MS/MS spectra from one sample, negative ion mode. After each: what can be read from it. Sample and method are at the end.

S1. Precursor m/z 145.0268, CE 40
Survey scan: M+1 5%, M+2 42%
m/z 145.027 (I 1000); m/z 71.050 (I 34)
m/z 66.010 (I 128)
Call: Tentative composition C5HN6-. This scan alone may not settle the call. It comes off at 3.8 min.

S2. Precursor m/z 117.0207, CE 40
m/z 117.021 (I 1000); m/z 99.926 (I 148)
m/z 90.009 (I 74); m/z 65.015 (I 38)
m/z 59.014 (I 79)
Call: Reads as inorganic or metal-containing ion. This scan alone may not settle the call. The spectrum may be mixed. It comes off at 3.8 min.

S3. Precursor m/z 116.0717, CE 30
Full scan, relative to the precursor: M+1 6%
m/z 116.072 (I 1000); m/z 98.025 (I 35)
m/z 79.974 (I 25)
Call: Ion formula C5H10NO2-; adduct and structure open. This scan alone may not settle the call. It comes off at 3.8 min.

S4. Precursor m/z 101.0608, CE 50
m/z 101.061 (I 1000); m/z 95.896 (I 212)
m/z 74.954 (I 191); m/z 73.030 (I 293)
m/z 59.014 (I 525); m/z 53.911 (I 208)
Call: Likely formula C5H10O2 ([M-H]-, ion C5H9O2-). The spectrum may be mixed. It comes off at 3.8 min.
Peak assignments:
59.014 C2H3O2- (loss of C3H6)
73.030 C3H5O2- (loss of C2H4)
101.061 precursor
Structure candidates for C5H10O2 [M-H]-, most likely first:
2-methylcyclobutane-1,1-diol, CC1CCC1(O)O (0.18)
something else (0.82)

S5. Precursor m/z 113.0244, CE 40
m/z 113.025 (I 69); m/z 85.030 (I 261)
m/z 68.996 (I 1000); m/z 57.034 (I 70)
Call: Likely formula C5H6O3 ([M-H]-, ion C5H5O3-). Much of the strong signal is not assigned to this ion. The spectrum may be mixed. It comes off at 3.8 min.

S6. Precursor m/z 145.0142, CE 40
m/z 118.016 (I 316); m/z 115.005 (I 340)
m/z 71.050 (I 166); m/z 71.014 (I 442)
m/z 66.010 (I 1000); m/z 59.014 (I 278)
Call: Ion formula C5H5O5-; adduct and structure open. The spectrum may be mixed. It comes off at 3.8 min.

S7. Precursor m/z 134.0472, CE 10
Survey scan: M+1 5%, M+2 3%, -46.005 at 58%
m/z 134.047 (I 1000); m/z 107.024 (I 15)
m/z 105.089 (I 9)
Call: Ion formula C5H4N5-; adduct and structure open. This scan alone may not settle the call. It comes off at 3.9 min.

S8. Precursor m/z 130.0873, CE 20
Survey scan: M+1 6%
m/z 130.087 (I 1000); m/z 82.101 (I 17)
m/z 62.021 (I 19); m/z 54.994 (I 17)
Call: Tentative composition C6H12NO2-. It comes off at 3.9 min.

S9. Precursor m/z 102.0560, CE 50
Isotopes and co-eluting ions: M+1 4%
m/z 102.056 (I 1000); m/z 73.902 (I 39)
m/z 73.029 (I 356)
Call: Likely formula C4H9NO2 ([M-H]-, ion C4H8NO2-). It comes off at 3.9 min.
Peak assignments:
73.029 C3H5O2- (loss of CH3N)
102.056 precursor

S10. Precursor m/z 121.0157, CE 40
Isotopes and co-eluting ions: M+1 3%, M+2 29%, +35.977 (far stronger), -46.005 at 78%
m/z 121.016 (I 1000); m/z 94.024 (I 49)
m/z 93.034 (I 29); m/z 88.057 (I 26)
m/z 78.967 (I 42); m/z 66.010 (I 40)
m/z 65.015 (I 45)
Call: Tentative composition C4HN4O-. This scan alone may not settle the call. It comes off at 3.9 min.

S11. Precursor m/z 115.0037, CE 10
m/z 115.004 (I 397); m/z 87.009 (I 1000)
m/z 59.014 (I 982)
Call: Likely formula C4H4O4 ([M-H]-, ion C4H3O4-). This scan alone may not settle the call. The spectrum may be mixed. It comes off at 3.9 min.
Peak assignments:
59.014 C2H3O2- (loss of C2O2)
87.009 C3H3O3- (loss of CO)
115.004 precursor
Structure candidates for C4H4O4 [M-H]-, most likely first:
Glycolide, O=C1COC(=O)CO1 (0.35)
2,3,4-trihydroxycyclobut-2-en-1-one, O=C1C(O)=C(O)C1O (0.09)
something else (0.56)

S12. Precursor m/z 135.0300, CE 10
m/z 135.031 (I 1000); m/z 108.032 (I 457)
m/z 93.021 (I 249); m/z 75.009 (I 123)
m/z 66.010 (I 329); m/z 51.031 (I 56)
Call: Ion formula C4H7O5-; adduct and structure open. The spectrum may be mixed. It comes off at 3.9 min.

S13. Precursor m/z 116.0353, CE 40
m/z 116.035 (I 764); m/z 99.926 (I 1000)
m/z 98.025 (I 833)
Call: Ion formula C4H6NO3-; adduct and structure open. This scan alone may not settle the call. The spectrum may be mixed. It comes off at 3.9 min.

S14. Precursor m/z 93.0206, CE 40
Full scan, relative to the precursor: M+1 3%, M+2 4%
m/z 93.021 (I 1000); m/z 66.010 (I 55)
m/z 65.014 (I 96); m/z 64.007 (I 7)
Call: Likely formula C3H2N4 ([M-H]-, ion C3HN4-). It comes off at 3.9 min.

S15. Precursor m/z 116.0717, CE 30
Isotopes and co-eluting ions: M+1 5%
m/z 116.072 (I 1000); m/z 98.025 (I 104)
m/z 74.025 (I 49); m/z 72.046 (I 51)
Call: Likely formula C5H11NO2 ([M-H]-, ion C5H10NO2-). It comes off at 3.9 min.

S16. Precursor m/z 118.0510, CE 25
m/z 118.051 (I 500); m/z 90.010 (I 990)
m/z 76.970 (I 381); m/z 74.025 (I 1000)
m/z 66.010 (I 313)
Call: Ion formula C4H8NO3-; adduct and structure open. The spectrum may be mixed. It comes off at 3.9 min.

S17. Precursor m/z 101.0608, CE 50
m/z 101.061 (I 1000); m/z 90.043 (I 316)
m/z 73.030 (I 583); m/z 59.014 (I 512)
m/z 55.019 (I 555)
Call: Tentatively Ethyl propionate, CCOC(=O)CC (C5H10O2, [M-H]-). The spectrum may be mixed. It comes off at 3.9 min.
Peak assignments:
55.019 C3H3O- (loss of C2H6O)
59.014 C2H3O2- (loss of C3H6)
73.030 C3H5O2- (loss of C2H4)
101.061 precursor
Structure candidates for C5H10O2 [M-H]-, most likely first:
Ethyl propionate, CCOC(=O)CC (0.62)
2-methylbutanoate, CCC(C)C(=O)O (0.04)
something else (0.34)

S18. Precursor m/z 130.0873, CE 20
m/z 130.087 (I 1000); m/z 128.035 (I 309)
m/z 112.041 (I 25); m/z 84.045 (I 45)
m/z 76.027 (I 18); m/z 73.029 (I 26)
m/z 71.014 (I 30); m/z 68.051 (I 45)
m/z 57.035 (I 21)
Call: Ion formula C6H12NO2-; adduct and structure open. The spectrum may be mixed. It comes off at 3.9 min.

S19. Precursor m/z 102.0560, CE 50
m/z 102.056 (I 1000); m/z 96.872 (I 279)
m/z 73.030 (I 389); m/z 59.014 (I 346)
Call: Likely formula C4H9NO2 ([M-H]-, ion C4H8NO2-). The spectrum may be mixed. It comes off at 4.0 min.
Peak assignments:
59.014 C2H3O2- (loss of C2H5N)
73.030 C3H5O2- (loss of CH3N)
102.056 precursor

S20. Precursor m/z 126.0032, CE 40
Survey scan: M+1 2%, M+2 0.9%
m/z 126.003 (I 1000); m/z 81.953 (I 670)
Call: Reads as inorganic or metal-containing ion. It comes off at 4.0 min.

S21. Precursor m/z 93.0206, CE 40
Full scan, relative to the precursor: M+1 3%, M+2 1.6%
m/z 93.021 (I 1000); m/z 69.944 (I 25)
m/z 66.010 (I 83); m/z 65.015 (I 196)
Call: Likely formula C3H2N4 ([M-H]-, ion C3HN4-). It comes off at 4.0 min.

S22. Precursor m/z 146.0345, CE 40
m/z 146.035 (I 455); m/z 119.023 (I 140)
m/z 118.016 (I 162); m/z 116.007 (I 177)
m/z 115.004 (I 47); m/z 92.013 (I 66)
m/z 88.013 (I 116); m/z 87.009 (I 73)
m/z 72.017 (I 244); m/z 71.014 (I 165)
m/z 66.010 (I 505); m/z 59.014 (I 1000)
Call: Fragments with one fitting formula: 87.009 C3H3O3-, 71.014 C3H3O2-. Formula: undetermined. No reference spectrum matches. The spectrum may be mixed. It comes off at 4.0 min.

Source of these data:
Acquired on: Thermo Orbitrap Exploris 120
Run type: pooled QC
Run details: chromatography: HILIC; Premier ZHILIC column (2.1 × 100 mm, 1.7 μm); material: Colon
Title: In Vivo Metabolic Flux Analysis of Glycolysis and the Pentose Phosphate Pathway Using U-¹³C-Glucose Stable Isotope Tracing
